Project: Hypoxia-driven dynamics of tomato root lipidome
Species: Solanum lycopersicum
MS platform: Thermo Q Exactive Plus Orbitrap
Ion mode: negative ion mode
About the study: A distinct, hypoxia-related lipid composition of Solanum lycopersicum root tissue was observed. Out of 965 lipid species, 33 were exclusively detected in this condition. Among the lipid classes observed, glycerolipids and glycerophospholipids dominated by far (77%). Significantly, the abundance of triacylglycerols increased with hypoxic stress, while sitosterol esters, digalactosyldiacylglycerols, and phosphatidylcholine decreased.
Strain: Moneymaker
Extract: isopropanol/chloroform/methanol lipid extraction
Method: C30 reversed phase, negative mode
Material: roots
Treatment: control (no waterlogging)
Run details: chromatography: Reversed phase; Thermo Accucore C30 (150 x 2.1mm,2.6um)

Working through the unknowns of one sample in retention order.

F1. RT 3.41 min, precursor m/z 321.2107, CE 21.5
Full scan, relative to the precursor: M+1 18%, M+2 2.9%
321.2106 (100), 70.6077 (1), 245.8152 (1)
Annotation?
Ion formula probably C16H33O4S-. A better scan would help confirm this.

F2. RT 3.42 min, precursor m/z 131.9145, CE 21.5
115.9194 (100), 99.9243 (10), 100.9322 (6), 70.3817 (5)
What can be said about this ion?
Reads as inorganic or metal-containing ion. A better scan would help confirm this.

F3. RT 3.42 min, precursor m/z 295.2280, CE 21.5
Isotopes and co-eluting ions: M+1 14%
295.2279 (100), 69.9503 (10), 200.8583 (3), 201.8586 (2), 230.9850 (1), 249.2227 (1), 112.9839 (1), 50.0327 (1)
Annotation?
Ion formula probably C18H31O3-.

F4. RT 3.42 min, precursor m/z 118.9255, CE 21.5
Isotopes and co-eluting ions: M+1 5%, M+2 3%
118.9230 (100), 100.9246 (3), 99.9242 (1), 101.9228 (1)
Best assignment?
Reads as inorganic or metal-containing ion.

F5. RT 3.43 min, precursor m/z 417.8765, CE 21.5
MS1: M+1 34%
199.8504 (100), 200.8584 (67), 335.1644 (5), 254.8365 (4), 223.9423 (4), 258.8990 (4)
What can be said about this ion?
Reads as inorganic or metal-containing ion.

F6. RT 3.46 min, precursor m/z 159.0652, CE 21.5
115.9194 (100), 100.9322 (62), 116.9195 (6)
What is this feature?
Reads as inorganic or metal-containing ion. The spectrum may be mixed.

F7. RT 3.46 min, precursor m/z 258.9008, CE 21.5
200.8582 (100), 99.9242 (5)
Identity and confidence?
Reads as inorganic or metal-containing ion. A better scan would help confirm this.

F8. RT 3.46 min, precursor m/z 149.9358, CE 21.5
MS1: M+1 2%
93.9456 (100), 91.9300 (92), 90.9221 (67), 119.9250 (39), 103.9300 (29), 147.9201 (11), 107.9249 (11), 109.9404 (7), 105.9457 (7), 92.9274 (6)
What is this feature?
Reads as inorganic or metal-containing ion.

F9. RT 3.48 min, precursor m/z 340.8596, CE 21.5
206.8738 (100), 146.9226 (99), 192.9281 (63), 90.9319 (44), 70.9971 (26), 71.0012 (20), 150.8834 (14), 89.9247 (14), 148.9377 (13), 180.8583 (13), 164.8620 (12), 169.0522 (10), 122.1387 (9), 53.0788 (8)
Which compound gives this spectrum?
Reads as inorganic or metal-containing ion.

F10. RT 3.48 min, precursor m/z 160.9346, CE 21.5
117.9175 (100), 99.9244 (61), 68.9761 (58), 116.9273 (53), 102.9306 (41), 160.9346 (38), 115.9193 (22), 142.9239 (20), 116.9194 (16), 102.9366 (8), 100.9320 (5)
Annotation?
Reads as inorganic or metal-containing ion. The spectrum may be mixed.

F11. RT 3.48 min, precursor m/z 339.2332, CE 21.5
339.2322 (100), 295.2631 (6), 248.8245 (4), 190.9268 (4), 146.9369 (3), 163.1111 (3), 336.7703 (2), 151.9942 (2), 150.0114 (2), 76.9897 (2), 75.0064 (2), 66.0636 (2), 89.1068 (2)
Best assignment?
The ion is C23H31O2-. A better scan would help confirm this.

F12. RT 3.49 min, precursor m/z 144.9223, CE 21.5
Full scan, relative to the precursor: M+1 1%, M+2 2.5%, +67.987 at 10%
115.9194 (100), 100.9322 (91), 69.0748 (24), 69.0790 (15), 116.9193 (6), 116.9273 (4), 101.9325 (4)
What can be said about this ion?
Reads as inorganic or metal-containing ion.

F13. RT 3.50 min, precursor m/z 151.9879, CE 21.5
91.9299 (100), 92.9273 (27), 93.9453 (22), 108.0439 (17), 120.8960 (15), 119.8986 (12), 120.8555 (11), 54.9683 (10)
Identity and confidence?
Reads as inorganic or metal-containing ion.

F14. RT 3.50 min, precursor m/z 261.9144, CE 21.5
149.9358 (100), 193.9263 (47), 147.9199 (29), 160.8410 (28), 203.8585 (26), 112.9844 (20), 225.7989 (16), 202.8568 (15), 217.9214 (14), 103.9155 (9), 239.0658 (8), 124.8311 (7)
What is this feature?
Reads as inorganic or metal-containing ion.

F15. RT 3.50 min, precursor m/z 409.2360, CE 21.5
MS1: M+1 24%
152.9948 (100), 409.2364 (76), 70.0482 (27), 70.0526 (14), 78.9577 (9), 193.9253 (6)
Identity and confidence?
Tentatively the lipid LPA 16:0 (C19H39O7P, [M-H]-).

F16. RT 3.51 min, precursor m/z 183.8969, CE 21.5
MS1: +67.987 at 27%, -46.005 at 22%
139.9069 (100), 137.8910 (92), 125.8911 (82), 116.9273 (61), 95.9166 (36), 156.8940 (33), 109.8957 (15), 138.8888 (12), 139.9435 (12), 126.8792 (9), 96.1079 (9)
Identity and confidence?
Reads as inorganic or metal-containing ion.

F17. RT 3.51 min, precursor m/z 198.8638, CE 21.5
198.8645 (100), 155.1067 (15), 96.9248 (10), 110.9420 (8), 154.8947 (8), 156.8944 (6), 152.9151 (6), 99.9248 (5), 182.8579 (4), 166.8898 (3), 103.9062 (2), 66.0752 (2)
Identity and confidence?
Reads as inorganic or metal-containing ion. The spectrum may be mixed.

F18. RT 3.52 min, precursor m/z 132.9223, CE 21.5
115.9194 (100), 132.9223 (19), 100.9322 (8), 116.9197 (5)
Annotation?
Reads as inorganic or metal-containing ion. A better scan would help confirm this.

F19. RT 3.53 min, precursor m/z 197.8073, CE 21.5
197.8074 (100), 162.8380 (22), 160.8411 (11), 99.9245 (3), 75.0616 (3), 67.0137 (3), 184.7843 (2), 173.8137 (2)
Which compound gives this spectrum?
Reads as inorganic or metal-containing ion. A better scan would help confirm this.

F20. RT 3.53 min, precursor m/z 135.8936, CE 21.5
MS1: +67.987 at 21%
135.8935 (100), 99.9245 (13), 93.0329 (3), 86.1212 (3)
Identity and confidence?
Reads as inorganic or metal-containing ion. A better scan would help confirm this.

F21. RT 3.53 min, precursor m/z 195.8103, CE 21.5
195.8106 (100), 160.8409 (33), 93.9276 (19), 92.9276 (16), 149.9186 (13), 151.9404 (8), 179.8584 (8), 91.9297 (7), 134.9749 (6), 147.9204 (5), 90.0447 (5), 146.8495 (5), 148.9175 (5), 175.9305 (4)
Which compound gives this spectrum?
Reads as inorganic or metal-containing ion.

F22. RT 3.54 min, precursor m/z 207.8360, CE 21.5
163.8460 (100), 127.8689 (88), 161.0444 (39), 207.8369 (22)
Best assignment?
Reads as inorganic or metal-containing ion.

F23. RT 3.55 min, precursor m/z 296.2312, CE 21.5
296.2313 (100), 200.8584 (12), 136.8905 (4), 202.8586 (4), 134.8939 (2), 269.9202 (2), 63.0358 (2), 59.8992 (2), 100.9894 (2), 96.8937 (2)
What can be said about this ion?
Ion formula probably C18H31O3-. What was isolated is the M+1 isotope of that ion.

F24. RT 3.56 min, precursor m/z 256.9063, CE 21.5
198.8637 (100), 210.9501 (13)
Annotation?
Reads as inorganic or metal-containing ion. A better scan would help confirm this.

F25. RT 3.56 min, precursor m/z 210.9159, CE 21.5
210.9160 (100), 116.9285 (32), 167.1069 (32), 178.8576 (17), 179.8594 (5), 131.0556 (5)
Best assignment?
Reads as inorganic or metal-containing ion. A better scan would help confirm this.

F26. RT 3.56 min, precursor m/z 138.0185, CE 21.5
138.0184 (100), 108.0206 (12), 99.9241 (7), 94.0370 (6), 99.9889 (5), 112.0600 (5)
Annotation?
Reads as inorganic or metal-containing ion. A better scan would help confirm this.

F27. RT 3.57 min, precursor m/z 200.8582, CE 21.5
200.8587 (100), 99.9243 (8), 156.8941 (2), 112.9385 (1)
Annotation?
Reads as inorganic or metal-containing ion. A better scan would help confirm this.

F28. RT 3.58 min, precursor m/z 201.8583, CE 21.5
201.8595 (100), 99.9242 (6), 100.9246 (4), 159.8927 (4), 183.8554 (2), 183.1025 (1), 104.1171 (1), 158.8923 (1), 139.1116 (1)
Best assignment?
Reads as inorganic or metal-containing ion.

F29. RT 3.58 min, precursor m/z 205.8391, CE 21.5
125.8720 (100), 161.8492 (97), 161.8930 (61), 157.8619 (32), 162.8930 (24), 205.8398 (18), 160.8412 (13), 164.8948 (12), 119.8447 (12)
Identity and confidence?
Reads as inorganic or metal-containing ion.
